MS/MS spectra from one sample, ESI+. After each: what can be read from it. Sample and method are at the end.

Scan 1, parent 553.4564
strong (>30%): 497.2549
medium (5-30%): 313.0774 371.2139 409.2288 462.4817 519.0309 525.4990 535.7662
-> Best ion formula, uncertain: C35H62NaO3+. This ion alone may not settle the call. RT 61.9 min.

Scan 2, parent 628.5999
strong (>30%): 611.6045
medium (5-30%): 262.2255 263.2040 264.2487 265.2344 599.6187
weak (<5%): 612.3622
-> Composition C42H78NO2+; not identified further. A better scan would help confirm this. RT 61.9 min.

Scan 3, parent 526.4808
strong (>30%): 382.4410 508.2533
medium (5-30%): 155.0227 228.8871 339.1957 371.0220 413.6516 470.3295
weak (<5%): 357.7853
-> Best ion formula, uncertain: C32H64NO4+. A better scan would help confirm this. RT 62.0 min.

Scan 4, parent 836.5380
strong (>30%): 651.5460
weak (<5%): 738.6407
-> Composition C46H79NO10P+; not identified further. Likely class: Glycerophospholipids. A better scan would help confirm this. Confidence 0.98. RT 62.0 min.
Annotated peaks: 651.5460 C40H76O4P+ loss of C6H3NO6

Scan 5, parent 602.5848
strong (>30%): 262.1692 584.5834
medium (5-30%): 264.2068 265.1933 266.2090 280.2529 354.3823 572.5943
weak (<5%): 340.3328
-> Composition C40H76NO2+; not identified further. A better scan would help confirm this. RT 62.1 min.

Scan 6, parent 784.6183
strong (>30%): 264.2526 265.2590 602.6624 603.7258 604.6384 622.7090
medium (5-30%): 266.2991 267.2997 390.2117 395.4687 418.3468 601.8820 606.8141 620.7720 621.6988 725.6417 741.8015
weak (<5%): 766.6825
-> A weak lead: PE 40:1, C45H88NO8P, [M+H-H2O]+. Some main peaks are unassigned, so the spectrum may be mixed. RT 62.2 min.

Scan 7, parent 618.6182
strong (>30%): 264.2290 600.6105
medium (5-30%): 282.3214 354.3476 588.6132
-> Best ion formula, uncertain: C41H80NO2+. A better scan would help confirm this. RT 62.2 min.

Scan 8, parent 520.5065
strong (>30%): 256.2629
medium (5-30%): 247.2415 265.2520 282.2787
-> Tentatively N-hexadecanoyloctadec-9-enamide, CCCCCCCCC=CCCCCCCCC(=O)NC(=O)CCCCCCCCCCCCCCC or a related isomer (C34H65NO2, [M+H]+). Likely class: Fatty Acyls. Confidence 0.61. RT 62.3 min.
Candidates for C34H65NO2 [M+H]+, with the chance of each: N-hexadecanoyloctadec-9-enamide, CCCCCCCCC=CCCCCCCCC(=O)NC(=O)CCCCCCCCCCCCCCC: 61%; not listed: 39%
Annotated peaks: 247.2415 C18H31+; 256.2629 C16H34NO+; 265.2520 C18H33O+; 282.2787 C18H36NO+

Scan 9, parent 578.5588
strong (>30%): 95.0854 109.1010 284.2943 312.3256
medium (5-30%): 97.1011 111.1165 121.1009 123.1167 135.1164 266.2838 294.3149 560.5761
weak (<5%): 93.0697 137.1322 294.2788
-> Ranked ion formulas (unconfirmed): C36H72N3O2+ (91% of fragment height). By mass alone: 135.1164 C10H15+, 123.1167 C9H15+, 121.1009 C9H13+, 111.1165 C8H15+, 109.1010 C8H13+, 97.1011 C7H13+, 95.0854 C7H11+. RT 62.3 min.

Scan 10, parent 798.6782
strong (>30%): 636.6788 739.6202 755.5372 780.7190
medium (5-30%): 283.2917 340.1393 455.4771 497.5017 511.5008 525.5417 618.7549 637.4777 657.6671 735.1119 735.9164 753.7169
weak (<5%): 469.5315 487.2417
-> Composition C47H92NO8+; not identified further. A better scan would help confirm this. Some main peaks are unassigned, so the spectrum may be mixed. RT 62.4 min.

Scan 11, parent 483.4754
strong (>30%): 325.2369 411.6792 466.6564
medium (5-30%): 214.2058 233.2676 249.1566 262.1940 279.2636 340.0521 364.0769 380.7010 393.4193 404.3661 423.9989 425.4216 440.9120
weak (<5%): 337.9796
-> Best ion formula, uncertain: C31H63O3+. A better scan would help confirm this. RT 62.4 min.

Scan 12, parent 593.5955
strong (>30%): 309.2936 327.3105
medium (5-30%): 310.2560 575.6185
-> Best ion formula, uncertain: C38H77N2O2+. A better scan would help confirm this. Some main peaks are unassigned, so the spectrum may be mixed. RT 62.5 min.

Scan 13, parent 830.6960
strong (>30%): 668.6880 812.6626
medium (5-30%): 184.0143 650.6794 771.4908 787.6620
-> A weak lead: PC O-40:1, C48H96NO7P, [M+H]+. A better scan would help confirm this. Confidence 0.69. RT 62.5 min.
Annotated peaks: 650.6794 C43H88NO2+ loss of C5H9O5P; 668.6880 C43H90NO3+ loss of C5H7O4P

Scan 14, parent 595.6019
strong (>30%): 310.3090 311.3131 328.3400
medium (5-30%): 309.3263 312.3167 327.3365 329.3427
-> Best ion formula, uncertain: C38H77N2O2+. The selected precursor is its M+2 isotope peak. RT 62.7 min.

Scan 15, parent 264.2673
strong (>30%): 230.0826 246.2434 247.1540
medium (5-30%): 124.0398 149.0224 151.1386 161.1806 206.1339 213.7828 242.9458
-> Best ion formula, uncertain: C18H34N+. A better scan would help confirm this. Some main peaks are unassigned, so the spectrum may be mixed. RT 62.7 min.

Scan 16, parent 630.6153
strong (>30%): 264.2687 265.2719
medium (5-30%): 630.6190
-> Ion C42H80NO2+, likely [M+H-H2O]+ of C42H81NO3; structure open. Likely class: Sphingolipids. Confidence 0.84. RT 62.7 min.
Annotated peaks: 264.2687 C18H34N+; 630.6190 C42H80NO2+ precursor

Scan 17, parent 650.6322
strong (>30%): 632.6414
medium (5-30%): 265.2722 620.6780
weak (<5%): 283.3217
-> Likely inorganic or metal-containing ion. Confidence 0.80. RT 62.8 min.

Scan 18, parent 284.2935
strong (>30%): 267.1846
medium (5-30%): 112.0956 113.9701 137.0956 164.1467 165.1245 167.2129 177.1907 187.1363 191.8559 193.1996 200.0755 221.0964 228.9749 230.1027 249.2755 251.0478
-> Best ion formula, uncertain: C18H38NO+. RT 62.9 min.

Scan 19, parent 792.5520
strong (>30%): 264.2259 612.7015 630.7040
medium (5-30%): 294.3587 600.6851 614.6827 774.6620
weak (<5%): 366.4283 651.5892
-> Composition C45H79NO8P+; not identified further. A better scan would help confirm this. Some main peaks are unassigned, so the spectrum may be mixed. RT 63.0 min.

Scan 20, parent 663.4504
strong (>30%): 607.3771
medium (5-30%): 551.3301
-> Composition C42H64O4P+; not identified further. A better scan would help confirm this. Some main peaks are unassigned, so the spectrum may be mixed. RT 63.0 min.

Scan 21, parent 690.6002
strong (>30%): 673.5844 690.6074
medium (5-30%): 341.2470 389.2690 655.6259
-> Best ion formula, uncertain: C43H80NO5+. A better scan would help confirm this. Some main peaks are unassigned, so the spectrum may be mixed. RT 63.1 min.

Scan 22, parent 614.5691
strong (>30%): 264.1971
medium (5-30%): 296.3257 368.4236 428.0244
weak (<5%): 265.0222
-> Best ion formula, uncertain: C37H76NO5+. A better scan would help confirm this. RT 63.1 min.

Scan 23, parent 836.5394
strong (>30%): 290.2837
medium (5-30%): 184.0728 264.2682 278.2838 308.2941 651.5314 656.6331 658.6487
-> Ion C46H79NO10P+, likely [M+H]+ of C46H78NO10P; structure open. Likely class: Glycerophospholipids. Confidence 0.89. RT 63.1 min.
Annotated peaks: 184.0728 C5H15NO4P+; 264.2682 C18H34N+; 278.2838 C19H36N+; 290.2837 C20H36N+; 308.2941 C20H38NO+

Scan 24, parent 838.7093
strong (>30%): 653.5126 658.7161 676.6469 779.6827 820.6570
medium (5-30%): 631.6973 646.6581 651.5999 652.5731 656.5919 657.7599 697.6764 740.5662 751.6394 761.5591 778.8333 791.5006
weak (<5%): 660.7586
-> Best ion formula, uncertain: C50H96NO8+. A better scan would help confirm this. RT 63.1 min.

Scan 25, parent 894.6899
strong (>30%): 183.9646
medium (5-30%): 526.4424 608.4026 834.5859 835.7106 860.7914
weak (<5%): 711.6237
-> Probably PC 44:4, C52H96NO8P, as [M+H]+. A better scan would help confirm this. Confidence 0.82. RT 63.1 min.
Annotated peaks: 183.9646 C2H3NO7P+

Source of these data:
Organism or sample type: Mus musculus
MS platform: LTQ Orbitrap Velos
Extract: MPLEx chloroform/methanol, lipid phase
Strain: C57BL/6J
Material: brain cortex
Time: 6 days
Treatment: mock (PBS)
Method: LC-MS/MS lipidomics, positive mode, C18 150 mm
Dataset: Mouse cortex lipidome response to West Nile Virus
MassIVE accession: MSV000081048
